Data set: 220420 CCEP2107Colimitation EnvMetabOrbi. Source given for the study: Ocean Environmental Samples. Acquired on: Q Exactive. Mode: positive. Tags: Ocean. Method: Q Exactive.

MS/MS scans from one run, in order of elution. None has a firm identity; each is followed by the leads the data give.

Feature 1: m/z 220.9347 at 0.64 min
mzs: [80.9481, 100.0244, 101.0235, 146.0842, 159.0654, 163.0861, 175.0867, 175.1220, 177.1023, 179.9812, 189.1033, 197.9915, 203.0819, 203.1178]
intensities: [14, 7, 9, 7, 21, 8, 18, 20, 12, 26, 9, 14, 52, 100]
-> No confident match or formula.

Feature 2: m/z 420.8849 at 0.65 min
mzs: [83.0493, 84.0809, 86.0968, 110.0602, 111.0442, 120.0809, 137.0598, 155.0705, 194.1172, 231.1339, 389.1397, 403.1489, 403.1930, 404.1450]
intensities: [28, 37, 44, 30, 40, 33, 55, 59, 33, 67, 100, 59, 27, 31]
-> By mass alone: 155.0705 C8H11O3+, 137.0598 C8H9O2+, 120.0809 C8H10N+, 111.0442 C6H7O2+, 110.0602 C6H8NO+, 86.0968 C5H12N+, 84.0809 C5H10N+, 83.0493 C5H7O+. Often a marker: 120.0809 (phenylalanine immonium), 86.0968 (leucine or isoleucine immonium), 84.0809 (lysine or pipecolate immonium); isomers are possible.

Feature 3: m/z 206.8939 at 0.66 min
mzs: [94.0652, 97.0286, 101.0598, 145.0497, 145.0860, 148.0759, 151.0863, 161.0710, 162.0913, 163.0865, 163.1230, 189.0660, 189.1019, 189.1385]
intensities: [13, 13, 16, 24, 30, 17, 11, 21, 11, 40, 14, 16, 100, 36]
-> Likely salt cluster ion: CHO2Cl2Na4+. A better scan would help confirm this. (p = 0.91)

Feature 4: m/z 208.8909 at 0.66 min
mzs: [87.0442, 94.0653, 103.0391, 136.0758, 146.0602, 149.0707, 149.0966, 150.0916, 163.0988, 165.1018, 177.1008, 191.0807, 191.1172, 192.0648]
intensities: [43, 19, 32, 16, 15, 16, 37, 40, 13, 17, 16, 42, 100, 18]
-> No annotation.

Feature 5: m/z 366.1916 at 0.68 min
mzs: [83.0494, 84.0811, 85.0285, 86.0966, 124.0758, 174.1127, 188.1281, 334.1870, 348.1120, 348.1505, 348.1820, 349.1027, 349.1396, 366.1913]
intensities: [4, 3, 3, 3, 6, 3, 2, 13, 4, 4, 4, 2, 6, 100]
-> Ion C19H28NO6+, likely [M+H]+ of C19H27NO6; structure open. (p = 0.70).
Fragment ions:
- 366.1913: C19H28NO6+ precursor
- 188.1281: C9H18NO3+ (C10H10O3 lost)
- 174.1127: C8H16NO3+ (C11H12O3 lost)
- 124.0758: C7H10NO+
- 86.0966: C5H12N+
- 85.0285: C4H5O2+
- 84.0811: C5H10N+
- 83.0494: C5H7O+

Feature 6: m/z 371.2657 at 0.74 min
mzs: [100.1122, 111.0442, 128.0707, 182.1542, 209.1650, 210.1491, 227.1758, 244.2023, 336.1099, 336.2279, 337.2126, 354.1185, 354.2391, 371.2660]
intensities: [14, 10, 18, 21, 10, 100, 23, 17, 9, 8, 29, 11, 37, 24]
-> [M+H]+ of C18H34N4O4, probably N'-[6-[(6-amino-6-oxohexanoyl)amino]hexyl]hexanediamide, NC(=O)CCCCC(=O)NCCCCCCNC(=O)CCCCC(N)=O. (p = 0.75).
Possible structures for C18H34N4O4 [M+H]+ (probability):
- N'-[6-[(6-amino-6-oxohexanoyl)amino]hexyl]hexanediamide, NC(=O)CCCCC(=O)NCCCCCCNC(=O)CCCCC(N)=O, p=75%
- none of these, p=25%
Fragment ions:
- 371.2660: C18H35N4O4+ precursor
- 354.2391: C18H32N3O4+ (NH3 lost)
- 336.2279: C18H30N3O3+ (H2O + NH3 lost)
- 244.2023: C12H26N3O2+ (C6H9NO2 lost)
- 227.1758: C12H23N2O2+ (C6H12N2O2 lost)
- 210.1491: C12H20NO2+ (C6H15N3O2 lost)
- 209.1650: C12H21N2O+ (C6H14N2O3 lost)
- 182.1542: C11H20NO+ (C7H15N3O3 lost)
- 128.0707: C6H10NO2+
- 111.0442: C6H7O2+
- 100.1122: C6H14N+

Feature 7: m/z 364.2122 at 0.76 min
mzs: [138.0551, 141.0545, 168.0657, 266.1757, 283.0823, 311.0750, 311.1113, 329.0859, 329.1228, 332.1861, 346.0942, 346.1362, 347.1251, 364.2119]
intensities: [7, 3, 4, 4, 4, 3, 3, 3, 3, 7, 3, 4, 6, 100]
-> Ion formula probably C20H30NO5+. (p = 0.81).
Fragment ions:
- 364.2119: C20H30NO5+ precursor
- 332.1861: C19H26NO4+ (CH4O lost)
- 266.1757: C15H24NO3+ (C5H6O2 lost)
- 168.0657: C8H10NO3+ (C12H20O2 lost)
- 141.0545: C7H9O3+
- 138.0551: C7H8NO2+

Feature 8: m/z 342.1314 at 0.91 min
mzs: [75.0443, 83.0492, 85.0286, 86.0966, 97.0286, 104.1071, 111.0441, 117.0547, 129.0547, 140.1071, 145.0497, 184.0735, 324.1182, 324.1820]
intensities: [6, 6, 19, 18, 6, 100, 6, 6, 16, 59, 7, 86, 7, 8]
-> Ion C12H25NO8P+, likely [M+H]+ of C12H24NO8P; structure open. (p = 0.88).
Possible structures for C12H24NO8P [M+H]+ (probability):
- CC(=O)OCC(COP(=O)([O-])OCC[N+](C)(C)C)OC(C)=O, p=11%
- none of these, p=89%
Fragment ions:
- 184.0735: C5H15NO4P+ (C7H10O4 lost)
- 145.0497: C6H9O4+ (C6H16NO4P lost)
- 140.1071: C8H14NO+
- 129.0547: C6H9O3+
- 117.0547: C5H9O3+
- 111.0441: C6H7O2+
- 104.1071: C5H14NO+
- 97.0286: C5H5O2+
- 86.0966: C5H12N+
- 85.0286: C4H5O2+
- 83.0492: C5H7O+
- 75.0443: C3H7O2+

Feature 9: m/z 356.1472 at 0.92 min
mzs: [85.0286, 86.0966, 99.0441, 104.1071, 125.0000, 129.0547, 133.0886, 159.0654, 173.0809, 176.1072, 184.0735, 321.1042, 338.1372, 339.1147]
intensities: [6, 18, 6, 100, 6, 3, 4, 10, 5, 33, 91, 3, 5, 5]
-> Tentatively the lipid LPC 5:1;O (C13H26NO8P, [M+H]+). (p = 0.58).
Fragment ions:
- 338.1372: C13H25NO7P+ (H2O lost)
- 184.0735: C5H15NO4P+ (C8H12O4 lost)
- 176.1072: C11H14NO+ (C2H13O7P lost)
- 173.0809: C8H13O4+ (C5H14NO4P lost)
- 159.0654: C7H11O4+ (C6H16NO4P lost)
- 125.0000: C2H6O4P+
- 104.1071: C5H14NO+
- 99.0441: C5H7O2+
- 86.0966: C5H12N+
- 85.0286: C4H5O2+

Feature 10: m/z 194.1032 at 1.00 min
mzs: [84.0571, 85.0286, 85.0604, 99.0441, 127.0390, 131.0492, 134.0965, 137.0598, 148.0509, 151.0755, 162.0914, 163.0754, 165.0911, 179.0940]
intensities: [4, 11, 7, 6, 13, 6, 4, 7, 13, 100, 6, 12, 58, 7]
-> Ion formula probably C8H12N5O+. A better scan would help confirm this.

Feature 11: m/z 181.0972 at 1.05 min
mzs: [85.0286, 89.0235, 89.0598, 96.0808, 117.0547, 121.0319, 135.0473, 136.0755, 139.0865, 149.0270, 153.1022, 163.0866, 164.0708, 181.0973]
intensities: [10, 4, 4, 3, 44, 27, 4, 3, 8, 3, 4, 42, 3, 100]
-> Composition C9H13N2O2+; not identified further. A better scan would help confirm this.

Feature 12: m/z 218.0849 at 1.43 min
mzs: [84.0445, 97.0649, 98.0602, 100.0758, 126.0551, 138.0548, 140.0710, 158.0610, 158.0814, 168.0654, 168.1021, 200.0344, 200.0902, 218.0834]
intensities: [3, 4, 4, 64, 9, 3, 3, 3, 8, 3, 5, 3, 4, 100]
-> Formula candidates: C9H16NO3S+ (70% of fragment height). Top candidate: [M+H]+ of C9H15NO3S. If C9H16NO3S+: assigned ions: 168.1021 C9H14NO2+, 168.0654 C8H10NO3+, 158.0814 C7H12NO3+, 140.0710 C7H10NO2+, 138.0548 C7H8NO2+, 126.0551 C6H8NO2+, 100.0758 C5H10NO+, 98.0602 C5H8NO+, 97.0649 C6H9O+, 84.0445 C4H6NO+.

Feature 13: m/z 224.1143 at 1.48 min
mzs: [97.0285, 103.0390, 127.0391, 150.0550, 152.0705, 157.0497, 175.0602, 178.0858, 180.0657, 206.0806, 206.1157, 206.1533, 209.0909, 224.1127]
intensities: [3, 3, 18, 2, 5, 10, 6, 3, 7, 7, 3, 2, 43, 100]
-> By mass alone: 152.0705 C8H10NO2+, 103.0390 C4H7O3+.

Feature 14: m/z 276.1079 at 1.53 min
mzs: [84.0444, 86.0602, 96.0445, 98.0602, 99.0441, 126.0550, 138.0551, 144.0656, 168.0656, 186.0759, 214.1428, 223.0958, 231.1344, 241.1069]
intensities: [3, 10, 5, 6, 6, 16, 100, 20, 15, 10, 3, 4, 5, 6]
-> [M+H-H2O]+ of C11H19NO8, probably N-Acetylmuramic Acid, CC(=O)NC1C(O)OC(CO)C(O)C1OC(C)C(=O)O. (p = 0.74).
Possible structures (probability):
- N-Acetylmuramic Acid, CC(=O)NC1C(O)OC(CO)C(O)C1OC(C)C(=O)O as [M+H-H2O]+, p=74%
- CC(O)=NC1C2OCC(O2)C(O)C1OC(C)C(=O)O as [M+H]+, p=13%
- none of these, p=13%
Fragment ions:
- 186.0759: C8H12NO4+ (C3H6O3 lost)
- 168.0656: C8H10NO3+ (C3H8O4 lost)
- 144.0656: C6H10NO3+ (C5H8O4 lost)
- 138.0551: C7H8NO2+ (C4H10O5 lost)
- 126.0550: C6H8NO2+ (C5H10O5 lost)
- 99.0441: C5H7O2+ (C6H11NO5 lost)
- 98.0602: C5H8NO+ (C6H10O6 lost)
- 96.0445: C5H6NO+ (C6H12O6 lost)
- 86.0602: C4H8NO+ (C7H10O6 lost)

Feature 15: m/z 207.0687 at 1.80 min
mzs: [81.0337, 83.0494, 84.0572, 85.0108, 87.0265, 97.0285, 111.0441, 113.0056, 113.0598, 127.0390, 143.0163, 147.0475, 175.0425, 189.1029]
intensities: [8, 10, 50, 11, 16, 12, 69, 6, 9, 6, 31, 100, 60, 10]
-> Ion C8H15O4S+, likely [M+H]+ of C8H14O4S; structure open. (p = 0.89).
Fragment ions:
- 175.0425: C7H11O3S+ (CH4O lost)
- 147.0475: C6H11O2S+ (C2H4O2 lost)
- 143.0163: C6H7O2S+ (C2H8O2 lost)
- 127.0390: C6H7O3+ (C2H8OS lost)
- 113.0598: C6H9O2+ (C2H6O2S lost)
- 113.0056: C5H5OS+ (C3H10O3 lost)
- 111.0441: C6H7O2+ (C2H8O2S lost)
- 97.0285: C5H5O2+ (C3H10O2S lost)
- 87.0265: C4H7S+ (C4H8O4 lost)
- 85.0108: C4H5S+ (C4H10O4 lost)
- 83.0494: C5H7O+ (C3H8O3S lost)
- 81.0337: C5H5O+ (C3H10O3S lost)

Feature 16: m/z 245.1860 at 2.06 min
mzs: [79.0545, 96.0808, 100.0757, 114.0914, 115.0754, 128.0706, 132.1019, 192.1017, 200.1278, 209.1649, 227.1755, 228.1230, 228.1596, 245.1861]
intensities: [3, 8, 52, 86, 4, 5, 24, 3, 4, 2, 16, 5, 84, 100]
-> Tentatively N-(6-aminohexanoyl)-6-aminohexanoic acid, NCCCCCC(=O)NCCCCCC(=O)O or a related isomer (C12H24N2O3, [M+H]+). (p = 0.51).
Possible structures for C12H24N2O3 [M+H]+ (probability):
- N-(6-aminohexanoyl)-6-aminohexanoic acid, NCCCCCC(=O)NCCCCCC(=O)O, p=37%
- none of these, p=63%
Fragment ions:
- 245.1861: C12H25N2O3+ precursor
- 228.1596: C12H22NO3+ (NH3 lost)
- 227.1755: C12H23N2O2+ (H2O lost)
- 200.1278: C10H18NO3+ (C2H7N lost)
- 132.1019: C6H14NO2+ (C6H11NO lost)
- 128.0706: C6H10NO2+ (C6H15NO lost)
- 115.0754: C6H11O2+ (C6H14N2O lost)
- 114.0914: C6H12NO+ (C6H13NO2 lost)
- 100.0757: C5H10NO+ (C7H15NO2 lost)
- 96.0808: C6H10N+ (C6H15NO3 lost)

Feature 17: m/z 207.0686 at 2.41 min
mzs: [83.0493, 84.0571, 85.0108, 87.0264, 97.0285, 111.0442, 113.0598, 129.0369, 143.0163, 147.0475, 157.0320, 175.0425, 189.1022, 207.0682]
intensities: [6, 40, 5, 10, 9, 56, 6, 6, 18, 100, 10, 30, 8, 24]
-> Ion C8H15O4S+, likely [M+H]+ of C8H14O4S; structure open. (p = 0.89).
Fragment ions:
- 207.0682: C8H15O4S+ precursor
- 175.0425: C7H11O3S+ (CH4O lost)
- 157.0320: C7H9O2S+ (CH6O2 lost)
- 147.0475: C6H11O2S+ (C2H4O2 lost)
- 143.0163: C6H7O2S+ (C2H8O2 lost)
- 129.0369: C6H9OS+ (C2H6O3 lost)
- 113.0598: C6H9O2+ (C2H6O2S lost)
- 111.0442: C6H7O2+ (C2H8O2S lost)
- 97.0285: C5H5O2+ (C3H10O2S lost)
- 87.0264: C4H7S+ (C4H8O4 lost)
- 85.0108: C4H5S+ (C4H10O4 lost)
- 83.0493: C5H7O+ (C3H8O3S lost)

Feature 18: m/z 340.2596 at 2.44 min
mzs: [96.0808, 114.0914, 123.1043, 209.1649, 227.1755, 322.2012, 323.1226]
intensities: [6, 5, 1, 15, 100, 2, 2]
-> Ion formula probably C18H34N3O3+. (p = 0.66).
Possible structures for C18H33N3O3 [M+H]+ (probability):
- O=C1CCCCCNC(=O)CCCCCNC(=O)CCCCCN1, p=45%
- none of these, p=55%
Fragment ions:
- 227.1755: C12H23N2O2+ (C6H11NO lost)
- 209.1649: C12H21N2O+ (C6H13NO2 lost)
- 114.0914: C6H12NO+
- 96.0808: C6H10N+

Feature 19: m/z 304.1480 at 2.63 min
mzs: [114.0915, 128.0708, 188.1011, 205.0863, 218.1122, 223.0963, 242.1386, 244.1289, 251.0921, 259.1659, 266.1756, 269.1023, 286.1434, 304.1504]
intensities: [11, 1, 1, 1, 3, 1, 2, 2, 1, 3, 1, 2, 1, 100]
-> By mass alone: 114.0915 C6H12NO+.

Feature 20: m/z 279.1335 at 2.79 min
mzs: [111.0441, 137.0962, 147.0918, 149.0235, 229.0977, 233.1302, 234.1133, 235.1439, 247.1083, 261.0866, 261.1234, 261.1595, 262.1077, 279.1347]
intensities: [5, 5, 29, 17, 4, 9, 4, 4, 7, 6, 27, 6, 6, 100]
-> Ion C14H19N2O4+, likely [M+H]+ of C14H18N2O4; structure open. (p = 0.79).
Fragment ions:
- 279.1347: C14H19N2O4+ precursor
- 262.1077: C14H16NO4+ (NH3 lost)
- 261.1234: C14H17N2O3+ (H2O lost)
- 247.1083: C13H15N2O3+ (CH4O lost)
- 235.1439: C13H19N2O2+ (CO2 lost)
- 234.1133: C13H16NO3+ (CH3NO lost)
- 229.0977: C13H13N2O2+ (CH6O2 lost)
- 149.0235: C8H5O3+ (C6H14N2O lost)
- 147.0918: C9H11N2+ (C5H8O4 lost)
- 137.0962: C9H13O+ (C5H6N2O3 lost)
- 111.0441: C6H7O2+ (C8H12N2O2 lost)

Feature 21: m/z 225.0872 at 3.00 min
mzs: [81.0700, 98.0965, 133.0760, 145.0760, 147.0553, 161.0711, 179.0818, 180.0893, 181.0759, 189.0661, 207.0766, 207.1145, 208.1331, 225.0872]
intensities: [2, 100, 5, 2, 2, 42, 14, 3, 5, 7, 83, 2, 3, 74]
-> Ion C10H13N2O4+, likely [M+H]+ of C10H12N2O4; structure open. (p = 0.82).
Fragment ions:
- 225.0872: C10H13N2O4+ precursor
- 207.0766: C10H11N2O3+ (H2O lost)
- 189.0661: C10H9N2O2+ (2 H2O lost)
- 179.0818: C9H11N2O2+ (CH2O2 lost)
- 161.0711: C9H9N2O+ (CH2O2 + H2O lost)
- 133.0760: C8H9N2+ (C2H4O4 lost)

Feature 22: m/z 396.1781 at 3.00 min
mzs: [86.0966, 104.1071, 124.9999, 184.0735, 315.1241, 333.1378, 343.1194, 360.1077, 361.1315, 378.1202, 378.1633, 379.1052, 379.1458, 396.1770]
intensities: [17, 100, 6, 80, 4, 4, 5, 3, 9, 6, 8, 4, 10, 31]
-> Tentatively the lipid LPC 8:2;O (C16H30NO8P, [M+H]+). (p = 0.75).
Fragment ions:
- 396.1770: C16H31NO8P+ precursor
- 184.0735: C5H15NO4P+
- 124.9999: C2H6O4P+
- 104.1071: C5H14NO+
- 86.0966: C5H12N+

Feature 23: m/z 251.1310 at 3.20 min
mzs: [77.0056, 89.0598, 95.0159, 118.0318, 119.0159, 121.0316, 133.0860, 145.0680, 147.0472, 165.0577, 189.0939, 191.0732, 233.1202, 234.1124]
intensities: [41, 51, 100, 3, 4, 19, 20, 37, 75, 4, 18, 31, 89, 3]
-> Formula candidates: C11H23O4S+ (74% of fragment height). Top candidate: [M+H]+ of C11H22O4S. If C11H23O4S+: fragment formulas: 233.1202 C11H21O3S+, 191.0732 C8H15O3S+, 189.0939 C9H17O2S+, 165.0577 C6H13O3S+, 147.0472 C6H11O2S+, 145.0680 C7H13OS+, 133.0860 C6H13O3+, 121.0316 C4H9O2S+, 95.0159 C2H7O2S+, 89.0598 C4H9O2+, 77.0056 C2H5OS+. Precursor loses H2O to 233.1202.

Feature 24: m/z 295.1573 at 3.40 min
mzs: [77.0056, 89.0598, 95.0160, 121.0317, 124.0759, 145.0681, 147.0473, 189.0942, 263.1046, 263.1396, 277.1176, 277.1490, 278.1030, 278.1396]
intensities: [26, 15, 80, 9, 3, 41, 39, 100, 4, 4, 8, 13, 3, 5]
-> Formula candidates: C13H27O5S+ (67% of fragment height). Top candidate: [M+H]+ of C13H26O5S. If C13H27O5S+: fragments: 189.0942 C9H17O2S+, 147.0473 C6H11O2S+, 145.0681 C7H13OS+, 121.0317 C4H9O2S+, 95.0160 C2H7O2S+, 89.0598 C4H9O2+, 77.0056 C2H5OS+.

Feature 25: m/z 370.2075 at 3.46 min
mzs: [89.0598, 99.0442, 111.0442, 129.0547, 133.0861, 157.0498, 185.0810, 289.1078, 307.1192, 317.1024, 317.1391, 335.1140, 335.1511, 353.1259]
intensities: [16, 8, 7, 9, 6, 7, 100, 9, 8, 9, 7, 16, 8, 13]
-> Ion formula probably C15H32NO9+. The call may need more than this one scan. (p = 0.68).
Fragment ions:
- 185.0810: C9H13O4+ (C6H19NO5 lost)
- 157.0498: C7H9O4+
- 133.0861: C6H13O3+
- 129.0547: C6H9O3+
- 111.0442: C6H7O2+
- 99.0442: C5H7O2+
- 89.0598: C4H9O2+

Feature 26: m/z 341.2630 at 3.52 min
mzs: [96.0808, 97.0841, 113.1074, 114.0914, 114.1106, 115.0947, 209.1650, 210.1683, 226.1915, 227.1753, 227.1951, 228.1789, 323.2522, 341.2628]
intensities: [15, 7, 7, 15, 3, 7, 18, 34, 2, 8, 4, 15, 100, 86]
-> Precursor loses H2O to 323.2522. By mass alone: 114.0914 C6H12NO+, 113.1074 C6H13N2+, 96.0808 C6H10N+.

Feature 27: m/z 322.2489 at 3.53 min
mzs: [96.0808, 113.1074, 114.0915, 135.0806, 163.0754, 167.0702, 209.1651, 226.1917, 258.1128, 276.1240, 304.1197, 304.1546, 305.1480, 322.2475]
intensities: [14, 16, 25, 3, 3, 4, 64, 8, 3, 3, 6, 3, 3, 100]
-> Ion formula probably C18H32N3O2+. (p = 0.83).
Fragment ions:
- 322.2475: C18H32N3O2+ precursor
- 226.1917: C12H24N3O+ (C6H8O lost)
- 209.1651: C12H21N2O+ (C6H11NO lost)
- 163.0754: C10H11O2+ (C8H21N3 lost)
- 135.0806: C9H11O+ (C9H21N3O lost)
- 114.0915: C6H12NO+
- 113.1074: C6H13N2+
- 96.0808: C6H10N+

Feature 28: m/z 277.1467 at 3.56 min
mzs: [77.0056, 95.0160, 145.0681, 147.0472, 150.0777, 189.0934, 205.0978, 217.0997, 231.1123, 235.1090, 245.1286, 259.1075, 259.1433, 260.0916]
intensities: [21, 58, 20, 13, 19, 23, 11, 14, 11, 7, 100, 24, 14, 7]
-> Not annotated.

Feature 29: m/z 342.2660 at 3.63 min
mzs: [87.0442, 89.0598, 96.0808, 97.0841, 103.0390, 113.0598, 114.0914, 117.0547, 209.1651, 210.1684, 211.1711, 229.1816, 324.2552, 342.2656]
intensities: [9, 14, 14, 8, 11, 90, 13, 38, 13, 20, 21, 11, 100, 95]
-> Precursor loses H2O to 324.2552. By mass alone: 117.0547 C5H9O3+, 114.0914 C6H12NO+, 113.0598 C6H9O2+, 103.0390 C4H7O3+, 96.0808 C6H10N+, 89.0598 C4H9O2+, 87.0442 C4H7O2+.
